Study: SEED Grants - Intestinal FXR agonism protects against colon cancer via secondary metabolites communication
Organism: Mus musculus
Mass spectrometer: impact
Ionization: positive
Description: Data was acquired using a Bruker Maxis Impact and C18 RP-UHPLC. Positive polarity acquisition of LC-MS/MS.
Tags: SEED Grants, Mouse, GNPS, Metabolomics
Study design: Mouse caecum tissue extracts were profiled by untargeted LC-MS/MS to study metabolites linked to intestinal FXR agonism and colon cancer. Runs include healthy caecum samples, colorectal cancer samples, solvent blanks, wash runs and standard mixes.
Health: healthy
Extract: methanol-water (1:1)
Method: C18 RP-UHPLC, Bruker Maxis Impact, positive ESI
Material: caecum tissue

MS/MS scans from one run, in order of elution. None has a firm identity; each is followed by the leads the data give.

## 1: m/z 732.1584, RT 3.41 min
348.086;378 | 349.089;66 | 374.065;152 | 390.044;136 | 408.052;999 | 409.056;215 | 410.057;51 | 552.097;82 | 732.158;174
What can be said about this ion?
Candidate ion formulas, none certain: C27H35NNaO21+ (score 0.26, explains 97%). Losses from the precursor: C12H20O10 to 408.052.

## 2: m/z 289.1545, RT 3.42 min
130.065;999 = C9H8N+ | 131.069;95 | 142.063;172 | 144.046;144 | 156.068;111 = C10H8N2+• | 157.073;91 | 169.076;363 = C11H9N2+ | 186.128;423 | 243.149;174 = C15H19N2O+ loss of CH2O2 | 271.147;227
What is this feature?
Likely formula C16H20N2O3 ([M+H]+, ion C16H21N2O3+). (p = 0.89)

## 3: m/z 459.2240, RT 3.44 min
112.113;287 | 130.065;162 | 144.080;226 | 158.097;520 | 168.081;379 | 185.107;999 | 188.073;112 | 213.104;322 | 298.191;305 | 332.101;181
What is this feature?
Ion formula probably C23H31N4O6+.

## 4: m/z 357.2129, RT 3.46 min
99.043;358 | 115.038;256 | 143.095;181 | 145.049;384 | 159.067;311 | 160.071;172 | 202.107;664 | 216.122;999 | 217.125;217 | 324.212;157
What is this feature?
Probably not a sample metabolite as such: magnesium adduct ion, MgC17H34N2O2Cl+. (p = 0.51)

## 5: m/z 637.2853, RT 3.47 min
166.088;264 | 249.124;650 = C16H15N3+• | 311.138;806 = C18H19N2O3+ | 312.143;427 = C15H22NO6+ | 337.117;314 = C19H17N2O4+ | 339.140;257 = C15H21N3O6+• | 452.219;999 = C30H30NO3+ | 453.219;473 = C22H33N2O8+ | 478.202;513 = C31H28NO4+ | 619.272;272 = C33H39N4O8+ loss of H2O
What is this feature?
Likely formula C33H40N4O9 ([M+H]+, ion C33H41N4O9+). A better scan would help confirm this. (p = 0.87)

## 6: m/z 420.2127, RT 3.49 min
112.112;163 = C7H14N+ | 146.096;999 = C10H12N+ | 147.099;118 | 188.142;57 = C13H18N+ | 259.179;179 = C16H23N2O+ | 307.129;131 = C15H19N2O5+
What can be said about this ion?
Ion formula probably C21H30N3O6+. (p = 0.52)

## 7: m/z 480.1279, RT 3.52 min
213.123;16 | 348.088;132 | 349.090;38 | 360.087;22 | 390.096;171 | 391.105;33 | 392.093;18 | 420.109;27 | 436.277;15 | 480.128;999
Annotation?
Ion formula probably C25H22NO9+. A better scan would help confirm this.

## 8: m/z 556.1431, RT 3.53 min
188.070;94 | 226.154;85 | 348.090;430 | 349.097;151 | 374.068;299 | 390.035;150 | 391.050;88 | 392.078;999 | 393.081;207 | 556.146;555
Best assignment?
Candidate ion formulas, none certain: C19H30N3O14S+ (score 0.15, explains 89%).

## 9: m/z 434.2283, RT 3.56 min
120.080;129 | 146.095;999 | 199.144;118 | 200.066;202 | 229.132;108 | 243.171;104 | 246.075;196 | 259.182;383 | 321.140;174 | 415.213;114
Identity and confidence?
Small ions: 120.080 C8H10N+.

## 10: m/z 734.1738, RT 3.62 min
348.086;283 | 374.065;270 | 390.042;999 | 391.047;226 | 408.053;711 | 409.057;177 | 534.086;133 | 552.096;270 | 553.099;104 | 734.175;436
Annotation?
Candidate ion formulas, none certain: C27H37NNaO21+ (score 0.10, explains 98%).

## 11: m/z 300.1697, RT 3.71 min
130.065;999 = C9H8N+ | 131.067;372 | 159.090;150 | 182.097;112 = C13H12N+ | 183.101;177 | 196.071;97 | 196.116;109 | 197.117;184 | 211.134;234 = C15H17N+• | 242.124;98
Identity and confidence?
Likely formula C17H21N3O2 ([M+H]+, ion C17H22N3O2+). (p = 0.78)

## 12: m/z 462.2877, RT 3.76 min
104.053;267 = C4H10NS+ | 133.031;194 = C5H9O2S+ | 134.027;83 = C4H8NO2S+ | 146.098;102 | 150.058;348 = C5H12NO2S+ | 183.101;999 = C10H15O3+ | 184.103;179 | 197.120;122 | 390.098;80 | 420.106;87
Which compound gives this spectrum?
Ion formula probably C23H44NO6S+. (p = 0.80)

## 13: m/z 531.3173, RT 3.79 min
112.112;85 = C7H14N+ | 162.090;999 = C10H12NO+ | 163.096;94 | 183.147;143 | 204.138;111 = C13H18NO+ | 229.155;803 = C11H21N2O3+ | 230.158;142 | 275.176;635 = C16H23N2O2+ | 276.176;101 | 303.171;91 = C17H23N2O3+
What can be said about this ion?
Ion formula probably C28H43N4O6+. (p = 0.75)

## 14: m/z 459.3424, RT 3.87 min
104.053;466 | 129.102;999 = C6H13N2O+ | 130.085;532 | 133.031;822 | 147.113;880 = C6H15N2O2+ | 150.057;996 | 165.126;188 = C11H17O+ | 183.100;922 = C10H15O3+ | 301.211;536 = C15H29N2O4+ | 423.322;249 = C24H43N2O4+ loss of 2 H2O
Best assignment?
Likely formula C24H46N2O6 ([M+H]+, ion C24H47N2O6+). (p = 0.85)

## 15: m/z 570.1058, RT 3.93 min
348.086;157 = C20H14NO5+ | 374.064;98 | 390.042;999 = C21H12NO5S+ | 391.046;280 | 392.045;57 | 408.052;89 = C21H14NO6S+ | 570.106;294 = C27H24NO11S+ precursor
What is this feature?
Ion formula probably C27H24NO11S+. (p = 0.72).
Ranked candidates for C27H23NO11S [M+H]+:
O=C1OC2(c3ccc(O)cc3Oc3cc(O)ccc32)c2ccc(NC(=S)OCC3OC(O)C(O)C(O)C3O)cc21 (in silico) (10%)
none of these (90%)

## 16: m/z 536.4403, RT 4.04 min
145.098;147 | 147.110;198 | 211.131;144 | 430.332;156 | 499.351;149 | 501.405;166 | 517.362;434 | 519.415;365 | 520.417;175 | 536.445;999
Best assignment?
Unknown.

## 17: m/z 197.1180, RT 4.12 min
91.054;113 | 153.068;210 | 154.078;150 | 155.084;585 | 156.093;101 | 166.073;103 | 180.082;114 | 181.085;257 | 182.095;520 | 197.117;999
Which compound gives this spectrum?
Small ions: 91.054 C7H7+. Possible markers: 91.054 (benzyl or tropylium).

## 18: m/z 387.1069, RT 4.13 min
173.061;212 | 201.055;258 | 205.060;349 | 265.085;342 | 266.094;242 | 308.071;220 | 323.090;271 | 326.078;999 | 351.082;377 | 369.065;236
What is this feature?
Ion formula probably C20H19O8+. A better scan would help confirm this.

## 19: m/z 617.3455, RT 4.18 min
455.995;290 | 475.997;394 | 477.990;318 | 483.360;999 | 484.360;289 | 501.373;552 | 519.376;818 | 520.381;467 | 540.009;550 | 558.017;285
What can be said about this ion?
The ion is C30H53N2O9S+. A better scan would help confirm this.

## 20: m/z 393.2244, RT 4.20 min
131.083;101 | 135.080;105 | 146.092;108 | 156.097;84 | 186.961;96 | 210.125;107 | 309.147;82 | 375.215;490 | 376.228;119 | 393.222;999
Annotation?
Ion formula probably C20H34NaO6+.

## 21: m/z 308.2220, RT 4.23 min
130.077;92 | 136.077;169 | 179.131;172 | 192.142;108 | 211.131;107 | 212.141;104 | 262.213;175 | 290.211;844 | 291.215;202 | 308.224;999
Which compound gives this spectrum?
Candidate ion formulas, none certain: C18H30NO3+ (score 0.75, explains 26%). If right, neutral C18H29NO3, [M+H]+. Assuming C18H30NO3+: fragments: 290.211 C18H28NO2+, 211.131 C12H19O3+. Losses from the precursor: H2O to 290.211.

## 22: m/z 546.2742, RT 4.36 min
183.102;214 | 209.130;199 | 225.120;234 | 241.107;508 | 319.241;579 = C24H31+ | 337.250;719 = C24H33O+ | 338.259;201 = C24H34O+• | 412.284;999 = C23H42NO3S+ | 413.290;255 | 510.286;298
What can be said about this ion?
Likely formula C26H43NO9S ([M+H]+, ion C26H44NO9S+). A better scan would help confirm this. (p = 0.71).
Ranked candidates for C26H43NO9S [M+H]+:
CC(CCC(=O)NCC(=O)O)C1CCC2C3C(O)CC4CC(OS(=O)(=O)O)CCC4(C)C3CC(O)C12C (22%)
CC(CCC(=O)NCC(=O)O)C1CCC2C3C(OS(=O)(=O)O)CC4CC(O)CCC4(C)C3CC(O)C12C (13%)
Cholane glycine derivative, CC(CCC(=O)NCC(=O)O)C1CCC2C3C(O)CC4CC(O)CCC4(C)C3CC(OS(=O)(=O)O)C12C (4%)
none of these (61%)

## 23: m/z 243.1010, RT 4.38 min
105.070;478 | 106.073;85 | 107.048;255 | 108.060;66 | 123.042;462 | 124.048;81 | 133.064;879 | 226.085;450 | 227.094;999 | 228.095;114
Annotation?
The ion is C15H15O3+. Some main peaks are unassigned, so the spectrum may be mixed.

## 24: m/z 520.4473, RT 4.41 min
197.117;264 = C11H17O3+ | 198.122;93 | 211.133;732 = C12H19O3+ | 212.137;249 | 414.337;213 | 415.340;95 | 485.412;94 | 503.421;311 = C31H55N2O3+ loss of NH3 | 504.425;102 | 520.446;999 = C31H58N3O3+ precursor
Identity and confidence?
Likely formula C31H57N3O3 ([M+H]+, ion C31H58N3O3+). A better scan would help confirm this. (p = 0.73)

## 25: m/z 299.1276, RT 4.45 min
105.070;105 = C8H9+ | 107.048;999 = C7H7O+ (*Cc1cccc(O)c1) | 108.051;100 | 117.069;76 = C9H9+ | 133.064;547 = C9H9O+ | 134.067;90 | 145.064;338 = C10H9O+ | 146.068;82 | 220.085;82 | 248.082;144 = C17H12O2+•
What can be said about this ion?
[M+H]+ of C18H18O4, probably Enterolactone, O=C1OCC(Cc2cccc(O)c2)C1Cc1cccc(O)c1. (p = 0.85).
Ranked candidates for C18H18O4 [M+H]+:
Enterolactone, O=C1OCC(Cc2cccc(O)c2)C1Cc1cccc(O)c1 (85%)
none of these (15%)

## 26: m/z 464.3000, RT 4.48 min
157.101;200 = C12H13+ | 199.150;292 | 209.131;305 = C16H17+ | 227.143;619 = C16H19O+ | 317.225;357 = C24H29+ | 335.237;999 = C24H31O+ | 336.239;233 | 337.248;400 | 353.247;448 = C24H33O2+ | 428.279;220 = C26H38NO4+ loss of 2 H2O
Annotation?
Likely formula C26H41NO6 ([M+H]+, ion C26H42NO6+). (p = 0.87).
Ranked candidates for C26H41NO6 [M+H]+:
7-oxo-glycodeoxycholate, CC(CCC(=O)NCC(=O)O)C1CCC2C3C(=O)CC4CC(O)CCC4(C)C3CC(O)C12C (49%)
none of these (51%)

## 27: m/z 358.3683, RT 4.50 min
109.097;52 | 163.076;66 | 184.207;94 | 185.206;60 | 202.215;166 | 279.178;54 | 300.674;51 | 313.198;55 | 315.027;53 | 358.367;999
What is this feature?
Ion formula probably C22H48NO2+.

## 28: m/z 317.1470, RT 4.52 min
149.062;138 | 150.063;257 | 188.107;142 | 201.138;139 = C13H17N2+ | 212.105;141 = C14H14NO+ | 214.113;153 | 229.133;999 = C14H17N2O+ loss of CH5NaO3 | 230.137;148 | 257.127;365 = C15H17N2O2+ loss of H5NaO2 | 258.130;176
Best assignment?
Ion formula probably C15H22N2NaO4+. (p = 0.56)

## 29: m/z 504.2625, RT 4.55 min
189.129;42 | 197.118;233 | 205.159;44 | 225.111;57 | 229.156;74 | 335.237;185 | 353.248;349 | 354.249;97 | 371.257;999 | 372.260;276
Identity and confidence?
Likely formula C24H38O8S ([M+NH4]+, ion C24H42NO8S+).

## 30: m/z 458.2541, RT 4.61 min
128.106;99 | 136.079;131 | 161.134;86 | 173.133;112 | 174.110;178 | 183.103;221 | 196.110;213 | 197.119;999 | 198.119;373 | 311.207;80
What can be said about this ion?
No confident match or formula.

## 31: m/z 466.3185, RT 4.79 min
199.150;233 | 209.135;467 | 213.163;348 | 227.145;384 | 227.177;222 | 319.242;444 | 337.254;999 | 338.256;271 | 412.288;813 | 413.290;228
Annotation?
The ion is C26H44NO6+. A better scan would help confirm this.

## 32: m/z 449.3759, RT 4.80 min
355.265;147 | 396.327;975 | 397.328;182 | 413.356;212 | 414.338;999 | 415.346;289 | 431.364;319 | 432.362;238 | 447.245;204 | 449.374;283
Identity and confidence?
Losses from the precursor: H2O to 431.364, H2O + NH3 to 414.338.

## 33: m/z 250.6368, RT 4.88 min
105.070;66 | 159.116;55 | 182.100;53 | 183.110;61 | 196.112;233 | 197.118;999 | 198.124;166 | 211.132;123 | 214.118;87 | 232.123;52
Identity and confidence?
Unassigned.

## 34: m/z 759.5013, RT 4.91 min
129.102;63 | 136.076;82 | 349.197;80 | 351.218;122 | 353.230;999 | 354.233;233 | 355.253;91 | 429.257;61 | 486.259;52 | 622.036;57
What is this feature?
Small ions: 136.076 C8H10NO+, 129.102 C6H13N2O+.
